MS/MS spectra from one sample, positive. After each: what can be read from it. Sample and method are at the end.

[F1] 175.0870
91.054[53][C7H7+ (C3H4N2O lost)] 105.070[66][C8H9+ (C2H2N2O lost)] 110.060[100][C6H8NO+ (C4H3N lost)] 117.070[64][C9H9+ (CH2N2O lost)] 132.081[64][C9H10N+ (HNCO lost)] 134.061[61][C8H8NO+ (C2H3N lost)] 134.097[70] 149.107[73] 150.092[71] 160.076[71]
Assignment: Tentative composition C10H11N2O+. Retention time: 3.1 min.

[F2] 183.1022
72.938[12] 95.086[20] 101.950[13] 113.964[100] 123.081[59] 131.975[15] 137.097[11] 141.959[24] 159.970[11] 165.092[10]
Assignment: C10H15O3+; most likely C10H14O3 as [M+H]+. No structure assigned. Some main peaks are unassigned, so the spectrum may be mixed. Retention time: 3.1 min.

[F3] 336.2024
59.050[13][C3H7O+] 97.065[67][C6H9O+] 99.044[17][C5H7O2+] 101.060[59][C5H9O2+] 109.065[25][C7H9O+] 111.044[15][C6H7O2+] 115.076[100][C6H11O2+] 123.081[78][C8H11O+] 125.060[32][C7H9O2+] 169.086[19][C9H13O3+ (C6H17NO4 lost)]
Assignment: C15H30NO7+; most likely C15H26O7 as [M+NH4]+. No structure assigned. Retention time: 2.9 min.

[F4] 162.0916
58.029[3][C2H4NO+ (C8H8 lost)] 84.960[2] 91.055[2][C7H7+ benzyl/tropylium] 103.055[2][C8H7+ (C2H5NO lost)] 105.034[15][C7H5O+ (C3H7N lost)] 116.071[5] 120.081[4][C8H10N+ (C2H2O lost)] 131.050[31][C9H7O+ (CH5N lost)] 136.979[2] 162.092[100][precursor]
Assignment: Likely N-methyl-3-phenylprop-2-enamide, CNC(=O)C=Cc1ccccc1 (C10H11NO, [M+H]+). Retention time: 3.0 min.
Structure candidates for C10H11NO [M+H]+, most likely first: N-methyl-3-phenylprop-2-enamide, CNC(=O)C=Cc1ccccc1 (0.73) | not listed (0.27)

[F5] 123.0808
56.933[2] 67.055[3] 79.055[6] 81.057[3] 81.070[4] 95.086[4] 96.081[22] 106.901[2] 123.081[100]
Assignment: C8H11O+; most likely C8H10O as [M+H]+. No structure assigned. Retention time: 2.9 min.

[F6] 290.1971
70.066[34] 95.086[34][C7H11+ (C7H17NO5 lost)] 97.065[78][C6H9O+ (C8H19NO4 lost)] 99.044[55][C5H7O2+ (C9H21NO3 lost)] 101.060[53][C5H9O2+ (C9H19NO3 lost)] 120.081[25] 123.081[38][C8H11O+ (C6H17NO4 lost)] 127.076[40][C7H11O2+ (C7H17NO3 lost)] 139.112[21][C9H15O+ (C5H13NO4 lost)] 169.086[100]
Assignment: The ion is C14H28NO5+. Retention time: 3.1 min.

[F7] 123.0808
67.055[4][C5H7+ (C3H4O lost)] 79.018[3][C5H3O+ (C3H8 lost)] 79.055[2][C6H7+ (C2H4O lost)] 95.086[3][C7H11+ (CO lost)] 96.081[8] 123.081[100][precursor]
Assignment: C8H11O+; most likely C8H10O as [M+H]+. No structure assigned. Retention time: 3.0 min.

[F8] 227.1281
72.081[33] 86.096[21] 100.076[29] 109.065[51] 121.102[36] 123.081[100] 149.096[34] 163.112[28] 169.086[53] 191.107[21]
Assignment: Precursor loses 2 H2O to 191.107, CH2O2 + H2O to 163.112. Low-mass fragments fit 163.112 C11H15O+, 149.096 C10H13O+, 123.081 C8H11O+, 121.102 C9H13+, 109.065 C7H9O+, 86.096 C5H12N+, 72.081 C4H10N+. Possible markers: 86.096 (leucine or isoleucine immonium). Formula: undetermined. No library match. Retention time: 3.1 min.

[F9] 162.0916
72.081[54] 94.029[10][C5H4NO+ (C5H8 lost)] 98.060[100][C5H8NO+ (C5H4 lost)] 105.034[40][C7H5O+ (C3H7N lost)] 105.070[13][C8H9+ (C2H3NO lost)] 106.036[13] 119.086[11][C9H11+ (HNCO lost)] 134.844[11] 136.112[11] 139.026[10]
Assignment: C10H12NO+; most likely C10H11NO as [M+H]+. No structure assigned. Retention time: 3.0 min.

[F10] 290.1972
95.086[64][C7H11+ (C7H17NO5 lost)] 97.065[100][C6H9O+ (C8H19NO4 lost)] 99.044[41][C5H7O2+ (C9H21NO3 lost)] 101.060[48][C5H9O2+ (C9H19NO3 lost)] 109.102[19][C8H13+ (C6H15NO5 lost)] 113.060[19][C6H9O2+ (C8H19NO3 lost)] 123.081[45][C8H11O+ (C6H17NO4 lost)] 127.076[16][C7H11O2+ (C7H17NO3 lost)] 137.097[20][C9H13O+ (C5H15NO4 lost)] 169.086[63]
Assignment: C14H28NO5+; most likely C14H24O5 as [M+NH4]+. No structure assigned. Retention time: 3.2 min.

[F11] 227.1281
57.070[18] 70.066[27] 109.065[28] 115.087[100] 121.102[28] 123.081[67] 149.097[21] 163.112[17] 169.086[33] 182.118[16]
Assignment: Precursor loses CH2O2 + H2O to 163.112. Low-mass fragments fit 163.112 C11H15O+, 149.097 C10H13O+, 123.081 C8H11O+, 121.102 C9H13+, 109.065 C7H9O+, 70.066 C4H8N+, 57.070 C4H9+. Possible markers: 70.066 (proline immonium). Formula: undetermined. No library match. Retention time: 3.0 min.

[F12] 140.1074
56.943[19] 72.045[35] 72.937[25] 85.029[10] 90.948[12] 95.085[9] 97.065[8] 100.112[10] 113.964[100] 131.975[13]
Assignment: Tentative composition C8H14NO+. Some main peaks are unassigned, so the spectrum may be mixed. Retention time: 3.0 min.

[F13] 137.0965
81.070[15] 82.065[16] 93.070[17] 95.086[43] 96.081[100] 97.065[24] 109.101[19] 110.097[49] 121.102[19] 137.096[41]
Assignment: Tentative composition C9H13O+. Retention time: 3.2 min.

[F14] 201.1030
81.070[2] 83.049[2] 86.097[3] 95.060[5][C5H7N2+ (C7H6O lost)] 95.086[3] 109.101[2] 123.056[63][C6H7N2O+ (C6H6 lost)] 123.081[3][C8H11O+ (C4H2N2 lost)] 137.097[2] 201.103[100][precursor]
Assignment: C12H13N2O+; most likely C12H12N2O as [M+H]+. No structure assigned. Retention time: 3.1 min.

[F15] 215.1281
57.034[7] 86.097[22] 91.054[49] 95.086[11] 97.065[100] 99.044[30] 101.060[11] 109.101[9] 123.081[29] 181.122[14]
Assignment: Low-mass fragments fit 123.081 C8H11O+, 109.101 C8H13+, 101.060 C5H9O2+, 99.044 C5H7O2+, 97.065 C6H9O+, 95.086 C7H11+, 86.097 C5H12N+, 57.034 C3H5O+. Possible markers: 86.097 (leucine or isoleucine immonium). Formula: undetermined. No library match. Retention time: 3.2 min.

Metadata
Source: Homo sapiens
Acquired on: Q Exactive
Run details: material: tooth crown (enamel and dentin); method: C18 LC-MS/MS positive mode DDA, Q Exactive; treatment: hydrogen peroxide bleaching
Project: phase 3 300 human teeth samples
Repository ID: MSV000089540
